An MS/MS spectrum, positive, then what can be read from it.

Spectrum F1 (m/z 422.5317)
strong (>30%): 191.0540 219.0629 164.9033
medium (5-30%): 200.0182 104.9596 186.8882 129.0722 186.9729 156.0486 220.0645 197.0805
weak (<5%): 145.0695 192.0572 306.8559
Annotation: Likely inorganic or metal-containing ion. A better scan would help confirm this. Eluted at 13 s.

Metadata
Species: Paenibacillus
MS platform: impact HD
Sample metadata: medium: BHI; material: bacterial culture extract; time: 48 h
Study: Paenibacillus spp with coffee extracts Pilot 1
